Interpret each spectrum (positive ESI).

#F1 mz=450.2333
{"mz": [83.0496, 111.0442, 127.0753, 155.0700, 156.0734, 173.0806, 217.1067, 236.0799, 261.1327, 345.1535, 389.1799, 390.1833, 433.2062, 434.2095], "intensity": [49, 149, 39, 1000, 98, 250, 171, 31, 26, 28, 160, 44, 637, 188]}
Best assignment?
[M+NH4]+ of C20H32O10, probably 1,4,7,14,17,20-hexaoxacyclohexacosane-8,13,21,26-tetrone, O=C1CCCCC(=O)OCCOCCOC(=O)CCCCC(=O)OCCOCCO1. Likely class: Carboxylic acids and derivatives. Estimated probability 0.74. RT = 266 s.
Assigned peaks: 433.2062 = C20H33O10+ (NH3 lost); 389.1799 = C18H29O9+ (C2H7NO lost); 217.1067 = C10H17O5+; 111.0442 = C6H7O2+; 83.0496 = C5H7O+
Candidates for C20H32O10 [M+NH4]+, with the chance of each: 1,4,7,14,17,20-hexaoxacyclohexacosane-8,13,21,26-tetrone, O=C1CCCCC(=O)OCCOCCOC(=O)CCCCC(=O)OCCOCCO1 (74%); something else (26%)

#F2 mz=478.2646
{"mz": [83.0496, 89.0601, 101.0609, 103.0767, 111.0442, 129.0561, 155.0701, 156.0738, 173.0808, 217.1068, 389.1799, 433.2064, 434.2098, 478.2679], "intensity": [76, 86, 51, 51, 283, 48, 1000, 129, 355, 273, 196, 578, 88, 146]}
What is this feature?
C22H40NO10+; most likely C22H36O10 as [M+NH4]+. No structure assigned. A better scan would help confirm this. Estimated probability 0.77. RT = 267 s.
Assigned peaks: 478.2679 = precursor; 433.2064 = C20H33O10+ (C2H7N lost); 389.1799 = C18H29O9+ (C4H11NO lost); 217.1068 = C10H17O5+; 129.0561 = C6H9O3+; 111.0442 = C6H7O2+; 103.0767 = C5H11O2+; 101.0609 = C5H9O2+; 89.0601 = C4H9O2+; 83.0496 = C5H7O+

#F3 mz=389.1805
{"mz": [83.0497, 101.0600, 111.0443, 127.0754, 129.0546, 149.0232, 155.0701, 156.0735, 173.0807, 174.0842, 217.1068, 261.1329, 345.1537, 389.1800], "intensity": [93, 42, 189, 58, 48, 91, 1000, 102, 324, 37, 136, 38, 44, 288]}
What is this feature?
Tentatively 1,4,7,14,17-pentaoxacyclotricosane-8,13,18,23-tetrone, O=C1CCCCC(=O)OCCOC(=O)CCCCC(=O)OCCOCCO1 or a related isomer (C18H28O9, [M+H]+). Estimated probability 0.52. RT = 268 s.
Assigned peaks: 389.1800 = precursor; 345.1537 = C16H25O8+ (C2H4O lost); 217.1068 = C10H17O5+; 149.0232 = C8H5O3+; 129.0546 = C6H9O3+; 127.0754 = C7H11O2+; 111.0443 = C6H7O2+; 101.0600 = C5H9O2+; 83.0497 = C5H7O+
Candidates for C18H28O9 [M+H]+, with the chance of each: 1,4,7,14,17-pentaoxacyclotricosane-8,13,18,23-tetrone, O=C1CCCCC(=O)OCCOC(=O)CCCCC(=O)OCCOCCO1 (38%); something else (62%)

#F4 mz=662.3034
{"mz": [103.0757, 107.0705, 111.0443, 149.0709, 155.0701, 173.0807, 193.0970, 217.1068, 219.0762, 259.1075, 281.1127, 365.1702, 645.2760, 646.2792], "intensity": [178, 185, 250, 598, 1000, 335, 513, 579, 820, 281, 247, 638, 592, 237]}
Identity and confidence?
Ion formula probably C31H44N5O11+. Estimated probability 0.63. RT = 268 s.
Assigned peaks: 645.2760 = C31H41N4O11+ (NH3 lost); 281.1127 = C13H17N2O5+; 259.1075 = C14H15N2O3+; 219.0762 = C11H11N2O3+; 217.1068 = C10H17O5+; 193.0970 = C10H13N2O2+; 149.0709 = C8H9N2O+; 111.0443 = C6H7O2+; 107.0705 = C4H11O3+; 103.0757 = C5H11O2+

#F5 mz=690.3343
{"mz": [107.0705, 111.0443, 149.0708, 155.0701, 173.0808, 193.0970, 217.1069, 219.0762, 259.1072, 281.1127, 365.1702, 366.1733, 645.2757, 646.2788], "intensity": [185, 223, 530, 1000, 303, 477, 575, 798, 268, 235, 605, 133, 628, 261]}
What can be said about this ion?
Losses from the precursor: C2H7N to 645.2757. By mass alone: 107.0705 C4H11O3+. No confident formula. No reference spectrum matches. RT = 270 s

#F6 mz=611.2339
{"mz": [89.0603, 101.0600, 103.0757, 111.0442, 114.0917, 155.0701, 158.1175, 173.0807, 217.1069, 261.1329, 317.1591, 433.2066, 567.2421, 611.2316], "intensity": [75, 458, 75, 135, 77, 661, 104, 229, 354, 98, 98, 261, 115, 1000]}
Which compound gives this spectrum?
Losses from the precursor: CO2 to 567.2421. By mass alone: 89.0603 C4H9O2+. No confident formula. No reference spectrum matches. RT = 270 s

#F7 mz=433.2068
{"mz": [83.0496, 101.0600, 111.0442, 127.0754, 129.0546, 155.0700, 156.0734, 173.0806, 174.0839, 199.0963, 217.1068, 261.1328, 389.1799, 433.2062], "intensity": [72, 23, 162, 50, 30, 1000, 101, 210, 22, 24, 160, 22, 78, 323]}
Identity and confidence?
Tentatively 1,4,7,14,17,20-hexaoxacyclohexacosane-8,13,21,26-tetrone, O=C1CCCCC(=O)OCCOCCOC(=O)CCCCC(=O)OCCOCCO1 (C20H32O10, [M+H]+). Likely class: Carboxylic acids and derivatives. Estimated probability 0.67. RT = 270 s.
Assigned peaks: 433.2062 = precursor; 389.1799 = C18H29O9+ (C2H4O lost); 217.1068 = C10H17O5+; 127.0754 = C7H11O2+; 111.0442 = C6H7O2+; 83.0496 = C5H7O+
Candidates for C20H32O10 [M+H]+, with the chance of each: 1,4,7,14,17,20-hexaoxacyclohexacosane-8,13,21,26-tetrone, O=C1CCCCC(=O)OCCOCCOC(=O)CCCCC(=O)OCCOCCO1 (67%); something else (33%)

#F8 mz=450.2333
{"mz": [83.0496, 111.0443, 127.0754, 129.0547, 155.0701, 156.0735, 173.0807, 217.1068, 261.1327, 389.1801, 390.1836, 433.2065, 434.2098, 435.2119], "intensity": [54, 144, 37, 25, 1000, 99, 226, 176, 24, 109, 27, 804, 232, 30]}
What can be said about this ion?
[M+NH4]+ of C20H32O10, probably 1,4,7,14,17,20-hexaoxacyclohexacosane-8,13,21,26-tetrone, O=C1CCCCC(=O)OCCOCCOC(=O)CCCCC(=O)OCCOCCO1. Likely class: Carboxylic acids and derivatives. Estimated probability 0.74. RT = 272 s.
Assigned peaks: 433.2065 = C20H33O10+ (NH3 lost); 389.1801 = C18H29O9+ (C2H7NO lost); 217.1068 = C10H17O5+; 111.0443 = C6H7O2+; 83.0496 = C5H7O+
Candidates for C20H32O10 [M+NH4]+, with the chance of each: 1,4,7,14,17,20-hexaoxacyclohexacosane-8,13,21,26-tetrone, O=C1CCCCC(=O)OCCOCCOC(=O)CCCCC(=O)OCCOCCO1 (74%); something else (26%)

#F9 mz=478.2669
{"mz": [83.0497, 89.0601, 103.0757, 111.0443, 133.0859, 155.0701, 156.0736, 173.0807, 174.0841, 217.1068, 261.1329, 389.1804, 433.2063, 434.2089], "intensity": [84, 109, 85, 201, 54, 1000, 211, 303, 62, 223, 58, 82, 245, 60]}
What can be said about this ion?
C22H40NO10+; most likely C22H36O10 as [M+NH4]+. No structure assigned. A better scan would help confirm this. Estimated probability 0.83. RT = 273 s.
Assigned peaks: 433.2063 = C20H33O10+ (C2H7N lost); 389.1804 = C18H29O9+ (C4H11NO lost); 261.1329 = C12H21O6+; 217.1068 = C10H17O5+; 133.0859 = C6H13O3+; 111.0443 = C6H7O2+; 103.0757 = C5H11O2+; 89.0601 = C4H9O2+; 83.0497 = C5H7O+

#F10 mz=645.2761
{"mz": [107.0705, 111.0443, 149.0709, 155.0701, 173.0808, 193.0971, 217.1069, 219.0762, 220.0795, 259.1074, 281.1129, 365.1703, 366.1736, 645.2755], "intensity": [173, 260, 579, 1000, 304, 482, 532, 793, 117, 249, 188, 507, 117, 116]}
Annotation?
By mass alone: 107.0705 C4H11O3+. No confident formula. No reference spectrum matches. RT = 274 s

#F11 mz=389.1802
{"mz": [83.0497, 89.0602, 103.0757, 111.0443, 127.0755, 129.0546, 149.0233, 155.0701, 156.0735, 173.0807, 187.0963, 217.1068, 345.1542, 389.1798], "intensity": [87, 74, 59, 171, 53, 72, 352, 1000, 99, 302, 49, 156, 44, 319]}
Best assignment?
Tentatively 1,4,7,14,17-pentaoxacyclotricosane-8,13,18,23-tetrone, O=C1CCCCC(=O)OCCOC(=O)CCCCC(=O)OCCOCCO1 or a related isomer (C18H28O9, [M+H]+). Estimated probability 0.52. RT = 274 s.
Assigned peaks: 389.1798 = precursor; 345.1542 = C16H25O8+ (C2H4O lost); 217.1068 = C10H17O5+; 187.0963 = C9H15O4+; 149.0233 = C8H5O3+; 129.0546 = C6H9O3+; 127.0755 = C7H11O2+; 111.0443 = C6H7O2+; 103.0757 = C5H11O2+; 89.0602 = C4H9O2+; 83.0497 = C5H7O+
Candidates for C18H28O9 [M+H]+, with the chance of each: 1,4,7,14,17-pentaoxacyclotricosane-8,13,18,23-tetrone, O=C1CCCCC(=O)OCCOC(=O)CCCCC(=O)OCCOCCO1 (38%); something else (62%)

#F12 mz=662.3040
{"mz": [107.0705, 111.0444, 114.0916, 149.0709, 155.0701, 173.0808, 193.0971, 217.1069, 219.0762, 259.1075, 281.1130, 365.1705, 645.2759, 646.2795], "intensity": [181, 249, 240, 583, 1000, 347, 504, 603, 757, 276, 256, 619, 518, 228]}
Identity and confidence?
Ion formula probably C31H44N5O11+. Estimated probability 0.63. RT = 274 s.
Assigned peaks: 645.2759 = C31H41N4O11+ (NH3 lost); 281.1130 = C13H17N2O5+; 259.1075 = C14H15N2O3+; 219.0762 = C11H11N2O3+; 217.1069 = C10H17O5+; 193.0971 = C10H13N2O2+; 149.0709 = C8H9N2O+; 114.0916 = C6H12NO+; 111.0444 = C6H7O2+; 107.0705 = C4H11O3+

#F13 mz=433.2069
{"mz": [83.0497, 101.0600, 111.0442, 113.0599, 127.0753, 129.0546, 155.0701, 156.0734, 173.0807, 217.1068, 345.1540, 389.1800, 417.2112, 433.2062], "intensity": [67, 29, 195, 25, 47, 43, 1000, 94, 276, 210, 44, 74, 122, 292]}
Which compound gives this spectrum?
Tentatively 1,4,7,14,17,20-hexaoxacyclohexacosane-8,13,21,26-tetrone, O=C1CCCCC(=O)OCCOCCOC(=O)CCCCC(=O)OCCOCCO1 (C20H32O10, [M+H]+). Likely class: Carboxylic acids and derivatives. Estimated probability 0.67. RT = 276 s.
Assigned peaks: 433.2062 = precursor; 389.1800 = C18H29O9+ (C2H4O lost); 345.1540 = C16H25O8+ (C4H8O2 lost); 217.1068 = C10H17O5+; 129.0546 = C6H9O3+; 127.0753 = C7H11O2+; 111.0442 = C6H7O2+; 83.0497 = C5H7O+
Candidates for C20H32O10 [M+H]+, with the chance of each: 1,4,7,14,17,20-hexaoxacyclohexacosane-8,13,21,26-tetrone, O=C1CCCCC(=O)OCCOCCOC(=O)CCCCC(=O)OCCOCCO1 (67%); something else (33%)

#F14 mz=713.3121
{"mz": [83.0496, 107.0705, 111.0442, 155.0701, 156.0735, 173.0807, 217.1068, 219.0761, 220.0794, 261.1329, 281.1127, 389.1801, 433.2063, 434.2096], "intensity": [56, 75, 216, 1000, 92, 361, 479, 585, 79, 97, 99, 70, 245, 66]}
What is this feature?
By mass alone: 107.0705 C4H11O3+. No confident formula. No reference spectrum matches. RT = 276 s

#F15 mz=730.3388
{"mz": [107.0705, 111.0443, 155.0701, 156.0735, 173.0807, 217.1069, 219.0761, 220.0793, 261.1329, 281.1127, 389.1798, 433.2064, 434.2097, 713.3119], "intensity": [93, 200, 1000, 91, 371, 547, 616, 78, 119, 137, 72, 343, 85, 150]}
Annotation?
Losses from the precursor: NH3 to 713.3119. By mass alone: 107.0705 C4H11O3+. No confident formula. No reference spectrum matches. RT = 276 s

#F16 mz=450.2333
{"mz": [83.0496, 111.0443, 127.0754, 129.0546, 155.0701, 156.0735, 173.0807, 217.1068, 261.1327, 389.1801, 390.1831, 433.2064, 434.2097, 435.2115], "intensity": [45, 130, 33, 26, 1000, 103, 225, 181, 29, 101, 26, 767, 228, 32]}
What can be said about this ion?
[M+NH4]+ of C20H32O10, probably 1,4,7,14,17,20-hexaoxacyclohexacosane-8,13,21,26-tetrone, O=C1CCCCC(=O)OCCOCCOC(=O)CCCCC(=O)OCCOCCO1. Likely class: Carboxylic acids and derivatives. Estimated probability 0.74. RT = 278 s.
Assigned peaks: 433.2064 = C20H33O10+ (NH3 lost); 389.1801 = C18H29O9+ (C2H7NO lost); 217.1068 = C10H17O5+; 111.0443 = C6H7O2+; 83.0496 = C5H7O+
Candidates for C20H32O10 [M+NH4]+, with the chance of each: 1,4,7,14,17,20-hexaoxacyclohexacosane-8,13,21,26-tetrone, O=C1CCCCC(=O)OCCOCCOC(=O)CCCCC(=O)OCCOCCO1 (74%); something else (26%)

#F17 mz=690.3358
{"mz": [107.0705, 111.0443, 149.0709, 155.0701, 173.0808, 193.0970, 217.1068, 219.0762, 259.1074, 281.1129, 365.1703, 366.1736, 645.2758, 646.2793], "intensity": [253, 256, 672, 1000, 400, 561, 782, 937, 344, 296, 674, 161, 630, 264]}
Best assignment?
Losses from the precursor: C2H7N to 645.2758. By mass alone: 107.0705 C4H11O3+. No confident formula. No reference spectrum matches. RT = 279 s

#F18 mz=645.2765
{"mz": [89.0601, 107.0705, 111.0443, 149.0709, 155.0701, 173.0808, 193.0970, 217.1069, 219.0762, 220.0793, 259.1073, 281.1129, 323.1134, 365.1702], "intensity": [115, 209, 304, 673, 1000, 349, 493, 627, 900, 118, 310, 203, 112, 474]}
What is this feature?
By mass alone: 107.0705 C4H11O3+, 89.0601 C4H9O2+. No confident formula. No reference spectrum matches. RT = 280 s

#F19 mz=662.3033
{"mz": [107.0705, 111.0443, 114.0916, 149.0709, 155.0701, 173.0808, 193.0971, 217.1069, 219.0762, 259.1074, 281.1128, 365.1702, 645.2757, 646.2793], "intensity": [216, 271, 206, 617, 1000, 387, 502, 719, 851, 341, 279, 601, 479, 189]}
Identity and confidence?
Ion formula probably C31H44N5O11+. Estimated probability 0.63. RT = 280 s.
Assigned peaks: 645.2757 = C31H41N4O11+ (NH3 lost); 281.1128 = C13H17N2O5+; 259.1074 = C14H15N2O3+; 219.0762 = C11H11N2O3+; 217.1069 = C10H17O5+; 193.0971 = C10H13N2O2+; 149.0709 = C8H9N2O+; 114.0916 = C6H12NO+; 111.0443 = C6H7O2+; 107.0705 = C4H11O3+

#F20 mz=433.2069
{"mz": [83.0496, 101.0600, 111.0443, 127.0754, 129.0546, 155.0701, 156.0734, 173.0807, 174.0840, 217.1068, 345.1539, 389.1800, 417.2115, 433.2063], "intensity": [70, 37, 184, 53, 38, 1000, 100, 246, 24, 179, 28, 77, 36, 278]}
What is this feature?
Tentatively 1,4,7,14,17,20-hexaoxacyclohexacosane-8,13,21,26-tetrone, O=C1CCCCC(=O)OCCOCCOC(=O)CCCCC(=O)OCCOCCO1 (C20H32O10, [M+H]+). Likely class: Carboxylic acids and derivatives. Estimated probability 0.67. RT = 282 s.
Assigned peaks: 433.2063 = precursor; 389.1800 = C18H29O9+ (C2H4O lost); 217.1068 = C10H17O5+; 127.0754 = C7H11O2+; 111.0443 = C6H7O2+; 83.0496 = C5H7O+
Candidates for C20H32O10 [M+H]+, with the chance of each: 1,4,7,14,17,20-hexaoxacyclohexacosane-8,13,21,26-tetrone, O=C1CCCCC(=O)OCCOCCOC(=O)CCCCC(=O)OCCOCCO1 (67%); something else (33%)

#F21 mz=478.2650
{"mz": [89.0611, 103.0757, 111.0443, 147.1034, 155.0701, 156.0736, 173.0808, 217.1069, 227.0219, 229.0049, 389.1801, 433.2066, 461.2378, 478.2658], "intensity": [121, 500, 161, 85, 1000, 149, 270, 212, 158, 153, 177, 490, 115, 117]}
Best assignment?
C22H40NO10+; most likely C22H36O10 as [M+NH4]+. No structure assigned. A better scan would help confirm this. Estimated probability 0.79. RT = 284 s.
Assigned peaks: 478.2658 = precursor; 461.2378 = C22H37O10+ (NH3 lost); 433.2066 = C20H33O10+ (C2H7N lost); 389.1801 = C18H29O9+ (C4H11NO lost); 217.1069 = C10H17O5+; 147.1034 = C7H15O3+; 111.0443 = C6H7O2+; 103.0757 = C5H11O2+; 89.0611 = C4H9O2+

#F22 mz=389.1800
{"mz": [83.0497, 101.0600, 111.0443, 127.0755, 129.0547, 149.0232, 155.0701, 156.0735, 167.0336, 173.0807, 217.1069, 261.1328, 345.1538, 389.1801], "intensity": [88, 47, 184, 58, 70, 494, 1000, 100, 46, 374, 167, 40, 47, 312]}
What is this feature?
Tentatively 1,4,7,14,17-pentaoxacyclotricosane-8,13,18,23-tetrone, O=C1CCCCC(=O)OCCOC(=O)CCCCC(=O)OCCOCCO1 (C18H28O9, [M+H]+). Estimated probability 0.65. RT = 285 s.
Assigned peaks: 389.1801 = precursor; 345.1538 = C16H25O8+ (C2H4O lost); 261.1328 = C12H21O6+; 217.1069 = C10H17O5+; 167.0336 = C8H7O4+; 149.0232 = C8H5O3+; 129.0547 = C6H9O3+; 127.0755 = C7H11O2+; 111.0443 = C6H7O2+; 101.0600 = C5H9O2+; 83.0497 = C5H7O+
Candidates for C18H28O9 [M+H]+, with the chance of each: 1,4,7,14,17-pentaoxacyclotricosane-8,13,18,23-tetrone, O=C1CCCCC(=O)OCCOC(=O)CCCCC(=O)OCCOCCO1 (65%); something else (35%)

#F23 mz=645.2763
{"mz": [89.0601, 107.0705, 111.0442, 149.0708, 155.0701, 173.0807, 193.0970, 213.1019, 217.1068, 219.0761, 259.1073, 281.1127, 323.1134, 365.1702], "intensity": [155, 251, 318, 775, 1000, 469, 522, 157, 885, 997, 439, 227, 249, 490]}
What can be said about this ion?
By mass alone: 107.0705 C4H11O3+, 89.0601 C4H9O2+. No confident formula. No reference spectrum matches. RT = 286 s

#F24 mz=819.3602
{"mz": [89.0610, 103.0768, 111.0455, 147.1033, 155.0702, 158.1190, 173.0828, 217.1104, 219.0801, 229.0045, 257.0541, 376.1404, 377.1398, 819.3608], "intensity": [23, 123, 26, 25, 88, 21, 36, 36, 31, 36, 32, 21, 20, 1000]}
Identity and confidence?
By mass alone: 158.1190 C8H16NO2+, 111.0455 C6H7O2+, 103.0768 C5H11O2+, 89.0610 C4H9O2+. No confident formula. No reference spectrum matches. RT = 288 s

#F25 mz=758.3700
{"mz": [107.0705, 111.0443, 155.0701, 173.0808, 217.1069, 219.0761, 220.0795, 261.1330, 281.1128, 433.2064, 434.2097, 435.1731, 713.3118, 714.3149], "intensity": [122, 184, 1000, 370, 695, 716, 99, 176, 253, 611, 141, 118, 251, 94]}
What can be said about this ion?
Losses from the precursor: C2H7N to 713.3118. By mass alone: 107.0705 C4H11O3+. No confident formula. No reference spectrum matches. RT = 288 s

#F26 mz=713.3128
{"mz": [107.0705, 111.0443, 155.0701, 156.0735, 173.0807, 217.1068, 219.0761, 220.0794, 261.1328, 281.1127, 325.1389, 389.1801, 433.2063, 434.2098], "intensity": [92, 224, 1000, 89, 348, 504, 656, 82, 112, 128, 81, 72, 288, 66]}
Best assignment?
By mass alone: 107.0705 C4H11O3+. No confident formula. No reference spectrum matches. RT = 288 s

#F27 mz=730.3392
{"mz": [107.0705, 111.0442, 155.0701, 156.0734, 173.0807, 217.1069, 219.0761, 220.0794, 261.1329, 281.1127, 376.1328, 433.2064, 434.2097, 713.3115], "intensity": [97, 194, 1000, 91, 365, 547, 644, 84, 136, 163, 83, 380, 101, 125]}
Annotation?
Losses from the precursor: NH3 to 713.3115. By mass alone: 107.0705 C4H11O3+. No confident formula. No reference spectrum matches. RT = 288 s

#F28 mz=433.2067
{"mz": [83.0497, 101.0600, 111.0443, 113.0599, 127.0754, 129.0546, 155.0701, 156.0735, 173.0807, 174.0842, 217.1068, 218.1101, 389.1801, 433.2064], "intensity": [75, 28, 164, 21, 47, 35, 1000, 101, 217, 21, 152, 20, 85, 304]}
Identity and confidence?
Tentatively 1,4,7,14,17,20-hexaoxacyclohexacosane-8,13,21,26-tetrone, O=C1CCCCC(=O)OCCOCCOC(=O)CCCCC(=O)OCCOCCO1 (C20H32O10, [M+H]+). Likely class: Carboxylic acids and derivatives. Estimated probability 0.67. RT = 288 s.
Assigned peaks: 433.2064 = precursor; 389.1801 = C18H29O9+ (C2H4O lost); 217.1068 = C10H17O5+; 127.0754 = C7H11O2+; 111.0443 = C6H7O2+; 83.0497 = C5H7O+
Candidates for C20H32O10 [M+H]+, with the chance of each: 1,4,7,14,17,20-hexaoxacyclohexacosane-8,13,21,26-tetrone, O=C1CCCCC(=O)OCCOCCOC(=O)CCCCC(=O)OCCOCCO1 (67%); something else (33%)

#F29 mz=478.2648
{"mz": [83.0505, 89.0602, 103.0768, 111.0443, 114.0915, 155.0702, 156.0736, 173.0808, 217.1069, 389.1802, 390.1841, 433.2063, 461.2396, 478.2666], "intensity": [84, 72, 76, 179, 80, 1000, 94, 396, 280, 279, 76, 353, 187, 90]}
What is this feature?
C22H40NO10+; most likely C22H36O10 as [M+NH4]+. No structure assigned. A better scan would help confirm this. Estimated probability 0.83. RT = 290 s.
Assigned peaks: 478.2666 = precursor; 461.2396 = C22H37O10+ (NH3 lost); 433.2063 = C20H33O10+ (C2H7N lost); 389.1802 = C18H29O9+ (C4H11NO lost); 217.1069 = C10H17O5+; 111.0443 = C6H7O2+; 103.0768 = C5H11O2+; 89.0602 = C4H9O2+; 83.0505 = C5H7O+

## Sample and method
Source: Homo sapiens
Instrument: Q Exactive
Preparation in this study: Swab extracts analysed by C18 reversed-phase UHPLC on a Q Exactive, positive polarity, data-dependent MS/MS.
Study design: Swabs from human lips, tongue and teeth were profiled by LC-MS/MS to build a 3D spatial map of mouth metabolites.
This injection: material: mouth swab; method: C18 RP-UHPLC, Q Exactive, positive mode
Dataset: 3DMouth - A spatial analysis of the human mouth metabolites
